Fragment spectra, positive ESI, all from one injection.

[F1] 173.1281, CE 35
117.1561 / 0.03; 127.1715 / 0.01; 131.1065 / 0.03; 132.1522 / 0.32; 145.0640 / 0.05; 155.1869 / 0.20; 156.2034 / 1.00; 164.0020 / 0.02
Best ion formula, uncertain: C8H17N2O2+. This scan alone may not settle the call. Some main peaks are unassigned, so the spectrum may be mixed. Retention time: 12.4 min.

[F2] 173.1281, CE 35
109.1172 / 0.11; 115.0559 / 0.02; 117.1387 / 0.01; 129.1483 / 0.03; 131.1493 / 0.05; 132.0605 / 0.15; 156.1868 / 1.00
Ion formula C8H17N2O2+; adduct and structure open. This scan alone may not settle the call. Some main peaks are unassigned, so the spectrum may be mixed. Retention time: 12.3 min.

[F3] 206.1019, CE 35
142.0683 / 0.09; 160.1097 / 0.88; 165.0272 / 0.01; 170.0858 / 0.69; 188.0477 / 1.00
Best ion formula, uncertain: C8H16NO5+. This scan alone may not settle the call. Some main peaks are unassigned, so the spectrum may be mixed. Retention time: 12.8 min.

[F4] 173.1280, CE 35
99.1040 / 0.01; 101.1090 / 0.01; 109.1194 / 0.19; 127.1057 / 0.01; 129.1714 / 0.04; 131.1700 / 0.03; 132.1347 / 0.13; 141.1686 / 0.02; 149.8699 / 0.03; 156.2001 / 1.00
Ion formula C8H17N2O2+; adduct and structure open. This scan alone may not settle the call. Some main peaks are unassigned, so the spectrum may be mixed. Retention time: 12.2 min.

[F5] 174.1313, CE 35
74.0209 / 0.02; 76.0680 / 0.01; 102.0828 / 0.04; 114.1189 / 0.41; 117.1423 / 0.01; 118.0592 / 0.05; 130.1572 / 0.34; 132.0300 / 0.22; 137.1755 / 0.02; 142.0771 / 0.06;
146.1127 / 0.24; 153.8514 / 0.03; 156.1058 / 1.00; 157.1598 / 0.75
Best ion formula, uncertain: C8H17N2O2+. The selected precursor is its M+1 isotope peak. Retention time: 12.1 min.

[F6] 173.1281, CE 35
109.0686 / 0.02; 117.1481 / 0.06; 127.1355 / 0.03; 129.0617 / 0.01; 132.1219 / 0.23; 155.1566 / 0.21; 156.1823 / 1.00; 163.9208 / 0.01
Ion formula C8H17N2O2+; adduct and structure open. This scan alone may not settle the call. Some main peaks are unassigned, so the spectrum may be mixed. Retention time: 12.0 min.

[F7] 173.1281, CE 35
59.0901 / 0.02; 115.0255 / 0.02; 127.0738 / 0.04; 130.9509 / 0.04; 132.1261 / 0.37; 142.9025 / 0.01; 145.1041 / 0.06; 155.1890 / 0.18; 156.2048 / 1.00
Best ion formula, uncertain: C8H17N2O2+. This scan alone may not settle the call. Some main peaks are unassigned, so the spectrum may be mixed. Retention time: 12.4 min.

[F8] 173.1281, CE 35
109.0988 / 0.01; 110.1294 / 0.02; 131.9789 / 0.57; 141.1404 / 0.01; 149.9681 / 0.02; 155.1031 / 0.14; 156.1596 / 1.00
Best ion formula, uncertain: C8H17N2O2+. This ion alone may not settle the call. Some main peaks are unassigned, so the spectrum may be mixed. Retention time: 12.7 min.

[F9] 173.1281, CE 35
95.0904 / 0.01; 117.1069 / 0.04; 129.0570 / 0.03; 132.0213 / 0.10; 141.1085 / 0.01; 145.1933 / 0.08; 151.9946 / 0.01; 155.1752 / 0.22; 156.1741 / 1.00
Best ion formula, uncertain: C8H17N2O2+. This ion alone may not settle the call. Some main peaks are unassigned, so the spectrum may be mixed. Retention time: 12.2 min.

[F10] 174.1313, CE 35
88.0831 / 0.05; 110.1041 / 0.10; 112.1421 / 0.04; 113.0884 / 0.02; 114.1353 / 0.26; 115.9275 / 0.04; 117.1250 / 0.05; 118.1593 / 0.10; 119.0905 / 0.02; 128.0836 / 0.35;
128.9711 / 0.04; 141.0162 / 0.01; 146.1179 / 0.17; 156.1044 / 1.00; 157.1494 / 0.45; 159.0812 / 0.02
Best ion formula, uncertain: C8H17N2O2+. The selected precursor is its M+1 isotope peak. Retention time: 12.0 min.

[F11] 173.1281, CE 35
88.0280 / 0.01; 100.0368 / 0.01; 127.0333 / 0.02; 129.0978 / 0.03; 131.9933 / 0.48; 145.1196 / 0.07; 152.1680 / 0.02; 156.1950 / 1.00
Ion formula C8H17N2O2+; adduct and structure open. This scan alone may not settle the call. Some main peaks are unassigned, so the spectrum may be mixed. Retention time: 12.4 min.

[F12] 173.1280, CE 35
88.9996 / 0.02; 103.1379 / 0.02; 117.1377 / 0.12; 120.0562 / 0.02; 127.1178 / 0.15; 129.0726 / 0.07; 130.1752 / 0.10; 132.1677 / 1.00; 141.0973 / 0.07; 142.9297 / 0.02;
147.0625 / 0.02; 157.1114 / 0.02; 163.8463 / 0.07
Best ion formula, uncertain: C8H17N2O2+. This ion alone may not settle the call. Some main peaks are unassigned, so the spectrum may be mixed. Retention time: 12.1 min.

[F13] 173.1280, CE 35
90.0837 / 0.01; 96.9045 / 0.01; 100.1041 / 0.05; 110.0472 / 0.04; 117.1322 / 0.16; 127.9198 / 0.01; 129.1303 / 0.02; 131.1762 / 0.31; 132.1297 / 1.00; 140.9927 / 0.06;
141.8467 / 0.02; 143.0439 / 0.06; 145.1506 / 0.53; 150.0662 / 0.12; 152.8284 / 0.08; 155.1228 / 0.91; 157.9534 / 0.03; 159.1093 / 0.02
Best ion formula, uncertain: C8H17N2O2+. This ion alone may not settle the call. Some main peaks are unassigned, so the spectrum may be mixed. Retention time: 12.2 min.

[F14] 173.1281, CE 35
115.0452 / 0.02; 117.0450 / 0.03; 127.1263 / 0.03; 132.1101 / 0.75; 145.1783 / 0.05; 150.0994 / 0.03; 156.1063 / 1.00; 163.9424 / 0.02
Ion formula C8H17N2O2+; adduct and structure open. This scan alone may not settle the call. Some main peaks are unassigned, so the spectrum may be mixed. Retention time: 12.5 min.

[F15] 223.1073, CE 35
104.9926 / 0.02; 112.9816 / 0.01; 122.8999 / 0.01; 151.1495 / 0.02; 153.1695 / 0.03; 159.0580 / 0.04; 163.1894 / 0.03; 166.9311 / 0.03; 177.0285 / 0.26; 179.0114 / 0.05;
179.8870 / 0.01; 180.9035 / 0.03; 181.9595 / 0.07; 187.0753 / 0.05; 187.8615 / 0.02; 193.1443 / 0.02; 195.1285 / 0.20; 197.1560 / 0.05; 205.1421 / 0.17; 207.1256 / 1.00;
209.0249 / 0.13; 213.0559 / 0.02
Best ion formula, uncertain: C11H15N2O3+. This ion alone may not settle the call. Some main peaks are unassigned, so the spectrum may be mixed. Retention time: 12.3 min.

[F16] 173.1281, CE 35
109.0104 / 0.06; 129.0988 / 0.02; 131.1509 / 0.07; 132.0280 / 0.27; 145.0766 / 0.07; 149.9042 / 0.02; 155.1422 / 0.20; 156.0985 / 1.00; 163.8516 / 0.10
Best ion formula, uncertain: C8H17N2O2+. Retention time: 12.3 min.

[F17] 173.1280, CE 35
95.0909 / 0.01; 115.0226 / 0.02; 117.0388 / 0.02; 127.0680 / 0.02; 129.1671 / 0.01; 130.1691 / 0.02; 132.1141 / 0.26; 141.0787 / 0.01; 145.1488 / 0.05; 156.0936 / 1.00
Best ion formula, uncertain: C8H17N2O2+. This ion alone may not settle the call. Some main peaks are unassigned, so the spectrum may be mixed. Retention time: 12.1 min.

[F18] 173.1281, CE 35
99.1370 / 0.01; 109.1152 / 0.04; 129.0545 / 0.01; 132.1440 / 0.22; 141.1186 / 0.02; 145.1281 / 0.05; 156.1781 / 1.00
Ion formula C8H17N2O2+; adduct and structure open. This scan alone may not settle the call. Some main peaks are unassigned, so the spectrum may be mixed. Retention time: 12.0 min.

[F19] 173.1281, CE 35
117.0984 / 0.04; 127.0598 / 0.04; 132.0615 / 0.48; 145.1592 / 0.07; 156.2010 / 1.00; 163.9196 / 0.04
Best ion formula, uncertain: C8H17N2O2+. This scan alone may not settle the call. Some main peaks are unassigned, so the spectrum may be mixed. Retention time: 11.9 min.

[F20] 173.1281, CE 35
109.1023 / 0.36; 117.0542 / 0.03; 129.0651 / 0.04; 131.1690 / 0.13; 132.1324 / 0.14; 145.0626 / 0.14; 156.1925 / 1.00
Best ion formula, uncertain: C8H17N2O2+. This scan alone may not settle the call. Some main peaks are unassigned, so the spectrum may be mixed. Retention time: 12.3 min.

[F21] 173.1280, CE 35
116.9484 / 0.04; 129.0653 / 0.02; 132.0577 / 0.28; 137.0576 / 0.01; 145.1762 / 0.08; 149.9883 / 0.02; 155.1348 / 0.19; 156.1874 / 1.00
Best ion formula, uncertain: C8H17N2O2+. This ion alone may not settle the call. Some main peaks are unassigned, so the spectrum may be mixed. Retention time: 12.1 min.

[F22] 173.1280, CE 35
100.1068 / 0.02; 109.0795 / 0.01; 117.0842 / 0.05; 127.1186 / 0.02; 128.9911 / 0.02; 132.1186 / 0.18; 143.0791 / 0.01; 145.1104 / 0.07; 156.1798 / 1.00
Best ion formula, uncertain: C8H17N2O2+. This ion alone may not settle the call. Some main peaks are unassigned, so the spectrum may be mixed. Retention time: 12.2 min.

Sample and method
Source given for the study: Brassica oleracea var. capitata
Instrument: LTQ-FT (Thermo Fisher Scientific)
Sample: organism: Brassica oleracea var. capitata; tissue: leaf; cultivar: Satsukiou
Dataset: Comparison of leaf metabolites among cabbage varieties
